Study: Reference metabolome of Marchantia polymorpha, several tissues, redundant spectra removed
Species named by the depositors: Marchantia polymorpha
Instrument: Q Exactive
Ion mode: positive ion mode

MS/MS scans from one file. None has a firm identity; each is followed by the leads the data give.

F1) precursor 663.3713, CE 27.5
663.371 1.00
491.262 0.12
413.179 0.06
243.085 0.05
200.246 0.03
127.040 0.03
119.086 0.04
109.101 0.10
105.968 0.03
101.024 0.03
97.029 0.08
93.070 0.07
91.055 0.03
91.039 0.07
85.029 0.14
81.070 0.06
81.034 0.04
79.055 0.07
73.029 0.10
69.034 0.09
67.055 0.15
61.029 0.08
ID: Ion formula probably C34H56NaO11+. Estimated probability 0.56.
Peaks: 663.371 precursor; 491.262 C25H40NaO8+; 413.179 C18H30NaO9+; 243.085 C9H16NaO6+; 127.040 C6H7O3+; 119.086 C9H11+; 109.101 C8H13+; 101.024 C4H5O3+; 97.029 C5H5O2+; 93.070 C7H9+; 91.055 C7H7+; 91.039 C3H7O3+; 85.029 C4H5O2+; 81.070 C6H9+; 81.034 C5H5O+; 79.055 C6H7+; 73.029 C3H5O2+; 69.034 C4H5O+; 67.055 C5H7+; 61.029 C2H5O2+

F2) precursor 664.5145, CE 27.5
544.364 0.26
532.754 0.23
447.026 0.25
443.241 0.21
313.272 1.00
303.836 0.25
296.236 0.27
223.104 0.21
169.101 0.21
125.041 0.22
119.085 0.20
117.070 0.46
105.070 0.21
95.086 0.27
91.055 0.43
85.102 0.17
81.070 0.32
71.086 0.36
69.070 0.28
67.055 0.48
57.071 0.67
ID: Low-mass fragments fit 169.101 C13H13+, 117.070 C9H9+, 105.070 C8H9+, 95.086 C7H11+, 91.055 C7H7+, 85.102 C6H13+, 81.070 C6H9+, 71.086 C5H11+, 69.070 C5H9+. Commonly read as 91.055 (benzyl or tropylium), though other structures fit.

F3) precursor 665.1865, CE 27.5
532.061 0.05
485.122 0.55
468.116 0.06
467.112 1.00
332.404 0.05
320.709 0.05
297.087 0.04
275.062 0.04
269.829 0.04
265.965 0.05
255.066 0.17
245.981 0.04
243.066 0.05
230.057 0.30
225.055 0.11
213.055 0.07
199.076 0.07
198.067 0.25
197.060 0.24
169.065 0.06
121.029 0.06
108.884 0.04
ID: Ion formula probably C34H33O14+.

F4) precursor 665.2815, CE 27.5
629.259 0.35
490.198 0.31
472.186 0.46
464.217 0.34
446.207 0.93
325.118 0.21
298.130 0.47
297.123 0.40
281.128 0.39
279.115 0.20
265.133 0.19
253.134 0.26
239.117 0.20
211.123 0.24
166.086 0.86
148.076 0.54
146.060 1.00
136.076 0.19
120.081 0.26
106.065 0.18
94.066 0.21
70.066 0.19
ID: Low-mass fragments fit 148.076 C9H10NO+, 136.076 C8H10NO+, 120.081 C8H10N+, 106.065 C7H8N+, 94.066 C6H8N+, 70.066 C4H8N+. Commonly read as 136.076 (tyrosine immonium), 120.081 (phenylalanine immonium), 70.066 (proline immonium), though other structures fit.

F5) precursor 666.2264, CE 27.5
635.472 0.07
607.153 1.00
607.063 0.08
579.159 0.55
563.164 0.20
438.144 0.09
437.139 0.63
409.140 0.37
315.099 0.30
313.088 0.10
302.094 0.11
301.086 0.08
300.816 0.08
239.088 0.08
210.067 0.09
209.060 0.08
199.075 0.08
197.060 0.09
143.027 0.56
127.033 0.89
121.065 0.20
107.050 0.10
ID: Losses from the precursor: C3H9N to 607.153. Low-mass fragments fit 121.065 C8H9O+, 107.050 C7H7O+.

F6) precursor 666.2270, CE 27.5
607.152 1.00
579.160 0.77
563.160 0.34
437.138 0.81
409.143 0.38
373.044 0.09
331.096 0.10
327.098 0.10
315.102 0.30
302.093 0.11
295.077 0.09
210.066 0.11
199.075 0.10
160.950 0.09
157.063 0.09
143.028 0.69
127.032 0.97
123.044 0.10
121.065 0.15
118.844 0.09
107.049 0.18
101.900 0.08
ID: Low-mass fragments fit 123.044 C7H7O2+, 121.065 C8H9O+, 107.049 C7H7O+.

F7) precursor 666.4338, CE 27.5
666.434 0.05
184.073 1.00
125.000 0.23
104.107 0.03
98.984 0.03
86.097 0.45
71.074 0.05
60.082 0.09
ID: A weak lead: PC 25:1;O2, C33H64NO10P, [M+H]+. Estimated probability 0.70.
Peaks: 666.434 precursor; 184.073 C5H15NO4P+; 125.000 C2H6O4P+; 86.097 C5H12N+; 60.082 C3H10N+

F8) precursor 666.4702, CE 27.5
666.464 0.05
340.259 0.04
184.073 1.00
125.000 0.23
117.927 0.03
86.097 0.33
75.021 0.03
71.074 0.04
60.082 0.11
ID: A weak lead: PC 26:0;O, C34H68NO9P, [M+H]+. Estimated probability 0.54.
Peaks: 184.073 C5H15NO4P+; 125.000 C2H6O4P+; 86.097 C5H12N+; 60.082 C3H10N+

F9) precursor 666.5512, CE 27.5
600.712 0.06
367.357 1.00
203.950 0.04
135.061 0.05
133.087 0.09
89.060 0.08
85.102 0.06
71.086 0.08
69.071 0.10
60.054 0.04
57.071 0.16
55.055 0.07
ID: Low-mass fragments fit 133.087 C6H13O3+, 89.060 C4H9O2+, 85.102 C6H13+.

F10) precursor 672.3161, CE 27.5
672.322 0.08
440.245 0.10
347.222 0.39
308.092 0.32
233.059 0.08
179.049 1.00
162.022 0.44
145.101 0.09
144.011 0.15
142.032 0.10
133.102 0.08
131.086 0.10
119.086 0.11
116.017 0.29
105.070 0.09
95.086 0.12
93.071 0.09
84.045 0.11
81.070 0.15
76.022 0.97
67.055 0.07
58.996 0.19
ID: Ion formula probably C31H50N3O11S+. Likely class: Carboxylic acids and derivatives. Estimated probability 0.59.
Peaks: 672.322 precursor; 440.245 C26H34NO5+; 179.049 C5H11N2O3S+; 162.022 C5H8NO3S+; 145.101 C11H13+; 144.011 C5H6NO2S+; 142.032 C6H8NOS+; 133.102 C10H13+; 131.086 C10H11+; 119.086 C9H11+; 116.017 C4H6NOS+; 105.070 C8H9+; 95.086 C7H11+; 93.071 C7H9+; 84.045 C4H6NO+; 81.070 C6H9+; 76.022 C2H6NS+; 67.055 C5H7+; 58.996 C2H3S+

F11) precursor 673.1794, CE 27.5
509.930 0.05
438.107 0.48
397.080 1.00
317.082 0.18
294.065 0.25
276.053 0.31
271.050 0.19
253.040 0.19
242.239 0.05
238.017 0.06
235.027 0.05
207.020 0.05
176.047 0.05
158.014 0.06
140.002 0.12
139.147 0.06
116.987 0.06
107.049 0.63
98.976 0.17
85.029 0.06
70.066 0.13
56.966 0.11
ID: Low-mass fragments fit 107.049 C7H7O+, 85.029 C4H5O2+.

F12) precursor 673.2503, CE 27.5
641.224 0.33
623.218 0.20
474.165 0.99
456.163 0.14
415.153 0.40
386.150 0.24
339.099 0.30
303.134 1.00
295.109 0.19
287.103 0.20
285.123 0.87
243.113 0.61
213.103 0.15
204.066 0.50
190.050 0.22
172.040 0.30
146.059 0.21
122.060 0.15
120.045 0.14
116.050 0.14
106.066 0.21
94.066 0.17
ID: Losses from the precursor: CH4O to 641.224. Low-mass fragments fit 122.060 C7H8NO+, 116.050 C8H6N+, 106.066 C7H8N+, 94.066 C6H8N+. Ranked ion formulas (unconfirmed): C35H37N4O10+, score 0.11.

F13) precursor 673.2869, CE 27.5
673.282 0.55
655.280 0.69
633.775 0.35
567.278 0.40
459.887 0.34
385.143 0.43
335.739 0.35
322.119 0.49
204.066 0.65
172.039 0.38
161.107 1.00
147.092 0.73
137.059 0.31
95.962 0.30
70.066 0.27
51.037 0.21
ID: Losses from the precursor: H2O to 655.280. Ranked ion formulas (unconfirmed): C33H41F3N6O4P+, score 0.84; C39H42N2NaO7+, score 0.15. The first would be C33H40F3N6O4P as [M+H]+. Assuming C33H41F3N6O4P+: peaks explained: 655.280 C33H39F3N6O3P+, 161.107 C10H13N2+, 147.092 C9H11N2+, 70.066 C4H8N+.

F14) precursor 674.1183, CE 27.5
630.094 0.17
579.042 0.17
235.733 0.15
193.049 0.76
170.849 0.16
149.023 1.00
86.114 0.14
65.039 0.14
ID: Low-mass fragments fit 149.023 C8H5O3+, 65.039 C5H5+. Commonly read as 149.023 (phthalate), though other structures fit.

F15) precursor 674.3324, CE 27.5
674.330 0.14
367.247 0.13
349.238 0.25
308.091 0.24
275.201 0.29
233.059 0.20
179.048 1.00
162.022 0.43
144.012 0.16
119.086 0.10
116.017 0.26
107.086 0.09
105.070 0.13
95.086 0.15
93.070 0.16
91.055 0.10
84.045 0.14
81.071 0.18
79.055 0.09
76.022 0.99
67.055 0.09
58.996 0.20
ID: Low-mass fragments fit 119.086 C9H11+, 107.086 C8H11+, 105.070 C8H9+, 95.086 C7H11+, 93.070 C7H9+, 91.055 C7H7+, 84.045 C4H6NO+, 81.071 C6H9+, 79.055 C6H7+, 67.055 C5H7+.

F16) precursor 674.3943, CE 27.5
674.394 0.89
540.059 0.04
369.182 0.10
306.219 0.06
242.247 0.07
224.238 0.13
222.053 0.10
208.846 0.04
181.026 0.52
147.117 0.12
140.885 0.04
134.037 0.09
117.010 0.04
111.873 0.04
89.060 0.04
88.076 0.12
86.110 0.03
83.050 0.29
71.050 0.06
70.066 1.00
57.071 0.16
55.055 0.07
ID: Low-mass fragments fit 147.117 C11H15+, 88.076 C4H10NO+, 83.050 C5H7O+, 71.050 C4H7O+, 70.066 C4H8N+. Commonly read as 70.066 (proline immonium), though other structures fit.

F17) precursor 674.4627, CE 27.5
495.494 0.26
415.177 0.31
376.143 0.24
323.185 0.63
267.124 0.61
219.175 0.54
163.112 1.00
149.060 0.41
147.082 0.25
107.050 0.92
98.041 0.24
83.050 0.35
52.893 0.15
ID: Tentatively CC(C)(C)c1cc(CCC(=O)OCC(CO)(CO)COC(=O)CCc2cc(C(C)(C)C)c(O)c(C(C)(C)C)c2)cc(C(C)(C)C)c1O (C39H60O8, [M+NH4]+). Estimated probability 0.58.
Peaks: 495.494 C36H63+; 323.185 C18H27O5+; 267.124 C14H19O5+; 219.175 C15H23O+; 163.112 C11H15O+; 149.060 C9H9O2+; 147.082 C10H11O+; 107.050 C7H7O+; 83.050 C5H7O+
Possible structures for C39H60O8 [M+NH4]+ (probability): 58% CC(C)(C)c1cc(CCC(=O)OCC(CO)(CO)COC(=O)CCc2cc(C(C)(C)C)c(O)c(C(C)(C)C)c2)cc(C(C)(C)C)c1O; 3% CC(C)(C)c1cc(CCC(=O)OCC(C)(COC(=O)CCc2cc(C(C)(C)C)c(O)c(C(C)(C)C)c2)C(O)O)cc(C(C)(C)C)c1O; 39% other

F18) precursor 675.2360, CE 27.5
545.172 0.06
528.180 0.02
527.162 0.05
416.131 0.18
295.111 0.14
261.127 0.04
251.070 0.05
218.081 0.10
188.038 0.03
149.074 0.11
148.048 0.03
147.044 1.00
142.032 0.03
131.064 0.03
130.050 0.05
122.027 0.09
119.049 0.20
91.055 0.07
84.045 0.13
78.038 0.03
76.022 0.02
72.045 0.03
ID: Low-mass fragments fit 130.050 C5H8NO3+, 91.055 C7H7+, 84.045 C4H6NO+.

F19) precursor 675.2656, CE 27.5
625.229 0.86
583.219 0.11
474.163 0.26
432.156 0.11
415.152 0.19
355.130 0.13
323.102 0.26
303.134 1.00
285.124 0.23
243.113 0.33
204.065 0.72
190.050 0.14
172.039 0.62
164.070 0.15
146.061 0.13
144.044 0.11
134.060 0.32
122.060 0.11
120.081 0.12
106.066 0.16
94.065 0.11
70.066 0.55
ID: Low-mass fragments fit 144.044 C9H6NO+, 122.060 C7H8NO+, 120.081 C8H10N+, 106.066 C7H8N+, 94.065 C6H8N+, 70.066 C4H8N+. Commonly read as 70.066 (proline immonium), though other structures fit.

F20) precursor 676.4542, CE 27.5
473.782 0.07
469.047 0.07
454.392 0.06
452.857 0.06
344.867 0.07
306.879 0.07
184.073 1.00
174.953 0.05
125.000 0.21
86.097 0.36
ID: Ion formula probably C35H67NO9P+.
Peaks: 454.392 C27H52NO4+; 184.073 C5H15NO4P+; 125.000 C2H6O4P+; 86.097 C5H12N+

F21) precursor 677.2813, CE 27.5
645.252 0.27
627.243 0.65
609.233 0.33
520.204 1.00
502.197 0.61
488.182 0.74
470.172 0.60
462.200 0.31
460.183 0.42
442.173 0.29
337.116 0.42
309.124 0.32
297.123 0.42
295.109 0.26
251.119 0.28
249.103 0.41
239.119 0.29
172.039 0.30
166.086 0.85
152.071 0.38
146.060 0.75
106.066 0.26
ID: Low-mass fragments fit 152.071 C8H10NO2+, 106.066 C7H8N+.

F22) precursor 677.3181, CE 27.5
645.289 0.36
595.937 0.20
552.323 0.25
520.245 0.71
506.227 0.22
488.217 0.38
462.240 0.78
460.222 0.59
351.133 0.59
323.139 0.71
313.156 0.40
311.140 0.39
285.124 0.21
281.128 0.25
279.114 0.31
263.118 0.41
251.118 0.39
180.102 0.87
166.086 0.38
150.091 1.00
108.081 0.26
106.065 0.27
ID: Low-mass fragments fit 108.081 C7H10N+, 106.065 C7H8N+.
